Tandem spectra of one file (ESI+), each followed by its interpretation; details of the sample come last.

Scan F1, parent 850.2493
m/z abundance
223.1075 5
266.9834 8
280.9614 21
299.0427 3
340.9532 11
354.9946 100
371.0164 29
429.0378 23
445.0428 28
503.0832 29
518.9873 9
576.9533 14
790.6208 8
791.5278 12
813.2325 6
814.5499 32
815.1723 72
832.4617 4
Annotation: Reads as siloxane background ion. A better scan would help confirm this. Retention time: 15.6 min.

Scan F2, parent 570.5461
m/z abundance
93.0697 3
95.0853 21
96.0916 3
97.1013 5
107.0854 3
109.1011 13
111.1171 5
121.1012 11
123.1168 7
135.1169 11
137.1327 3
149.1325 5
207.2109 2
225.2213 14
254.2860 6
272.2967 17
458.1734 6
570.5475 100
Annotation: Small ions: 149.1325 C11H17+, 137.1327 C10H17+, 135.1169 C10H15+, 123.1168 C9H15+, 121.1012 C9H13+, 111.1171 C8H15+, 109.1011 C8H13+, 107.0854 C8H11+, 97.1013 C7H13+, 95.0853 C7H11+, 93.0697 C7H9+. No confident formula. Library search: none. Retention time: 15.6 min.

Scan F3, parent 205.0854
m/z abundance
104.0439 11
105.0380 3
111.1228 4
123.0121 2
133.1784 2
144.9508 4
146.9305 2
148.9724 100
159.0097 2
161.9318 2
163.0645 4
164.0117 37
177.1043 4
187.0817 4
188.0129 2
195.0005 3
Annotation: Ion formula C12H13O3+; adduct and structure open. A better scan would help confirm this. Some main peaks are unassigned, so the spectrum may be mixed. Retention time: 15.6 min.

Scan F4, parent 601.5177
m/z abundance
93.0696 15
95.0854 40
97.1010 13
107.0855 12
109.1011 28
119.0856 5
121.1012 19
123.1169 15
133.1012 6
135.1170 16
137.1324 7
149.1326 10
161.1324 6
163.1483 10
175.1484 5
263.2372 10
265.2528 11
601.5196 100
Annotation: Ion C39H69O4+, likely [M+H-H2O]+ of C39H70O5; structure open. Retention time: 15.8 min.
Fragment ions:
93.0696 C7H9+
95.0854 C7H11+
97.1010 C7H13+
107.0855 C8H11+
109.1011 C8H13+
119.0856 C9H11+
121.1012 C9H13+
123.1169 C9H15+
133.1012 C10H13+
135.1170 C10H15+
137.1324 C10H17+
149.1326 C11H17+
161.1324 C12H17+
163.1483 C12H19+
175.1484 C13H19+
263.2372 C18H31O+
265.2528 C18H33O+
601.5196 C39H69O4+ precursor

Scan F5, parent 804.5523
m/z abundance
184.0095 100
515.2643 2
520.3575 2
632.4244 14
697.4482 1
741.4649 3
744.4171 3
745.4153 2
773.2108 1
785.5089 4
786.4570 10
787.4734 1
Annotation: Best ion formula, uncertain: C46H79NO8P+. This ion alone may not settle the call. Retention time: 15.9 min.

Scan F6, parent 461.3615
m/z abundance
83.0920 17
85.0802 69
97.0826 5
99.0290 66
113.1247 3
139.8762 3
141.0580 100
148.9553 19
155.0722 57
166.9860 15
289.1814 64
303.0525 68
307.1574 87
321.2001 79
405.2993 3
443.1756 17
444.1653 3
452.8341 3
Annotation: Ion formula C29H49O4+; adduct and structure open. A better scan would help confirm this. Some main peaks are unassigned, so the spectrum may be mixed. Retention time: 15.9 min.

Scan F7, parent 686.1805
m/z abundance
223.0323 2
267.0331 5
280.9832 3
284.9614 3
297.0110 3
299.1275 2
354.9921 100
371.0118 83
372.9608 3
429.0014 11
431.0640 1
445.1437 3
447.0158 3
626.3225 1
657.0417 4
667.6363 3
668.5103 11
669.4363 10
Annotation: Reads as siloxane background ion. A better scan would help confirm this. Retention time: 16.0 min.

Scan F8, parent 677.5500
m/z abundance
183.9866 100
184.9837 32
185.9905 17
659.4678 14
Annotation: Reads as inorganic or metal-containing ion. A better scan would help confirm this. Retention time: 16.1 min.

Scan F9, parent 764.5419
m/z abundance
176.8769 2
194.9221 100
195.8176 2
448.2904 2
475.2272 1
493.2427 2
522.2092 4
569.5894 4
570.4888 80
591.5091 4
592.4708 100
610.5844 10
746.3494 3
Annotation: Best ion formula, uncertain: C40H79NO10P+. A better scan would help confirm this. Retention time: 16.1 min.
Fragment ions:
570.4888 C37H64NO3+
591.5091 C34H72O5P+
592.4708 C32H67NO6P+

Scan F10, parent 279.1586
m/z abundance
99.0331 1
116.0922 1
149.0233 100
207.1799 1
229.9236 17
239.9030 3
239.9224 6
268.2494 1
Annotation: Ion C16H23O4+, likely [M+H]+ of C16H22O4; structure open. Likely class: Benzene and substituted derivatives. Retention time: 16.1 min.
Fragment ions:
149.0233 C8H5O3+
Structure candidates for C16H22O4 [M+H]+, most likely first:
0.30 Dibutyl phthalate, CCCCOC(=O)c1ccccc1C(=O)OCCCC
0.08 Diisobutyl phthalate, CC(C)COC(=O)c1ccccc1C(=O)OCC(C)C
0.05 MEHP, CCCCC(CC)COC(=O)c1ccccc1C(=O)O
0.05 Octyl hydrogen phthalate, CCCCCCCCOC(=O)c1ccccc1C(=O)O
0.52 other

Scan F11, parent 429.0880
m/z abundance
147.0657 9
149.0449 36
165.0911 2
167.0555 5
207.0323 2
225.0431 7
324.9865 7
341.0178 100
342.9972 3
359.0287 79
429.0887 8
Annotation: Reads as siloxane background ion. Retention time: 16.2 min.

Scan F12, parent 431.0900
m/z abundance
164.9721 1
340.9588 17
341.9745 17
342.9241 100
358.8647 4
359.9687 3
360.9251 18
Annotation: Reads as inorganic or metal-containing ion. Retention time: 16.2 min.

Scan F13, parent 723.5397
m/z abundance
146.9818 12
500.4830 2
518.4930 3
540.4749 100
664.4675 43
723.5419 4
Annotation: A weak lead: SM 34:2;O2, C39H77N2O6P, [M+Na]+. Retention time: 16.3 min.
Fragment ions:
146.9818 C2H5NaO4P+
540.4749 C34H63NNaO2+
664.4675 C36H68NNaO6P+
723.5419 C39H77N2NaO6P+ precursor

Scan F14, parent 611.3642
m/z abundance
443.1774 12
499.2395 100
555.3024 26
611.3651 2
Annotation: Best ion formula, uncertain: C40H52O3P+. Likely class: Benzene and substituted derivatives. Retention time: 16.3 min.
Fragment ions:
443.1774 C28H28O3P+
499.2395 C32H36O3P+
555.3024 C36H44O3P+
611.3651 C40H52O3P+ precursor
Structure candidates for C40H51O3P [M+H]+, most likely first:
0.10 CC(C)(C)c1ccc(OP(Oc2ccc(-c3ccccc3)cc2)Oc2ccc(C(C)(C)C)cc2C(C)(C)C)c(C(C)(C)C)c1 (in silico)
0.90 other

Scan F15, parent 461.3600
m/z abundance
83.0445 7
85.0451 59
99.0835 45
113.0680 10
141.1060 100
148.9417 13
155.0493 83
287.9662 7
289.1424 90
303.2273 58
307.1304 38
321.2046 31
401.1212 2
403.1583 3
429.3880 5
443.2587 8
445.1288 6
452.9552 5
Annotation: Best ion formula, uncertain: C29H49O4+. A better scan would help confirm this. Some main peaks are unassigned, so the spectrum may be mixed. Retention time: 16.4 min.

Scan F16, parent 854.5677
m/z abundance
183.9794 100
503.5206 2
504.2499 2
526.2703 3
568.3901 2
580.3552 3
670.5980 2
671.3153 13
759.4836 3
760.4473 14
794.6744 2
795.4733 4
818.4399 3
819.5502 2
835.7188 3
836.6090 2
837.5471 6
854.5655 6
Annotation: Likely the lipid PC 42:10 (C50H80NO8P, [M+H]+). A better scan would help confirm this. Retention time: 16.4 min.

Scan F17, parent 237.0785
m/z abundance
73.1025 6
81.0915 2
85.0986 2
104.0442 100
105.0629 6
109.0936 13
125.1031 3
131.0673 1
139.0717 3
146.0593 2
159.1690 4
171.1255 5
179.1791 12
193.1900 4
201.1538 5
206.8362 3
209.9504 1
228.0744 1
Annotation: Best ion formula, uncertain: C12H14ClN2O+. A better scan would help confirm this. Some main peaks are unassigned, so the spectrum may be mixed. Retention time: 16.4 min.

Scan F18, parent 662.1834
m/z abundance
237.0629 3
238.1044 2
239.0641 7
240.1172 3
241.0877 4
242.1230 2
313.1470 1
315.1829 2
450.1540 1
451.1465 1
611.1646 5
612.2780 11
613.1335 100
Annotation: Formula candidates: C32H33NNaO13+ (83% of fragment height). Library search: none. Retention time: 16.5 min.

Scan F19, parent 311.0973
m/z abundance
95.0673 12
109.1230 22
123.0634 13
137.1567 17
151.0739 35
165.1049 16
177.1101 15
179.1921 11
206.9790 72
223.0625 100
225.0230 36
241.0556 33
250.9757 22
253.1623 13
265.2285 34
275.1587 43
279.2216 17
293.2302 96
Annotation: Reads as siloxane background ion. A better scan would help confirm this. Retention time: 16.6 min.

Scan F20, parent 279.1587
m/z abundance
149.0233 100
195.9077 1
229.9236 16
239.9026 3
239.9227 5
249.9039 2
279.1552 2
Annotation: Ion C16H23O4+, likely [M+H]+ of C16H22O4; structure open. Retention time: 16.6 min.
Fragment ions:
149.0233 C8H5O3+
Structure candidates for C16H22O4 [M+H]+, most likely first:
0.30 Dibutyl phthalate, CCCCOC(=O)c1ccccc1C(=O)OCCCC
0.08 Diisobutyl phthalate, CC(C)COC(=O)c1ccccc1C(=O)OCC(C)C
0.05 MEHP, CCCCC(CC)COC(=O)c1ccccc1C(=O)O
0.05 Octyl hydrogen phthalate, CCCCCCCCOC(=O)c1ccccc1C(=O)O
0.52 other

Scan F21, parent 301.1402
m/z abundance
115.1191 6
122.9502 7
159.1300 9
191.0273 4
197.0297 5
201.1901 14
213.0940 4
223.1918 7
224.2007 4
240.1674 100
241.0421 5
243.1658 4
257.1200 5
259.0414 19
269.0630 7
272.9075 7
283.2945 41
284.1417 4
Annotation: Best ion formula, uncertain: C16H22NaO4+. A better scan would help confirm this. Some main peaks are unassigned, so the spectrum may be mixed. Retention time: 16.7 min.

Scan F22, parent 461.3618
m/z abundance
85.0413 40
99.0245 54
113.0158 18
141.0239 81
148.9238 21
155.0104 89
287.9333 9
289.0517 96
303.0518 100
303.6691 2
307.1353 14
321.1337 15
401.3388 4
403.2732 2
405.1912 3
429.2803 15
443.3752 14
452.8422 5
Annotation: Ion formula C29H49O4+; adduct and structure open. A better scan would help confirm this. Some main peaks are unassigned, so the spectrum may be mixed. Retention time: 16.7 min.

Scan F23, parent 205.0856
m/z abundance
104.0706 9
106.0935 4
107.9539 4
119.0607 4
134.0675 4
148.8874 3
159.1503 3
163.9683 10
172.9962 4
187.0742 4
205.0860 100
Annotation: Best ion formula, uncertain: C12H13O3+. A better scan would help confirm this. Retention time: 16.9 min.

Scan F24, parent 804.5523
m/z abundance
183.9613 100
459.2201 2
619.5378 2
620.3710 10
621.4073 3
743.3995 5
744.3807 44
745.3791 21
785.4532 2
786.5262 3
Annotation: Best ion formula, uncertain: C46H79NO8P+. A better scan would help confirm this. Some main peaks are unassigned, so the spectrum may be mixed. Retention time: 17.0 min.

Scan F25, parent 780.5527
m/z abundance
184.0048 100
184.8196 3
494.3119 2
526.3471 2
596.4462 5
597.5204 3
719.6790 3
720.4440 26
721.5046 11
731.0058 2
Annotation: Best ion formula, uncertain: C44H79NO8P+. Some main peaks are unassigned, so the spectrum may be mixed. Retention time: 17.1 min.

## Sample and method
Instrument: LTQ Velos ETD
Run type: pooled QC
Method: LC-MS/MS lipidomics positive mode
Project: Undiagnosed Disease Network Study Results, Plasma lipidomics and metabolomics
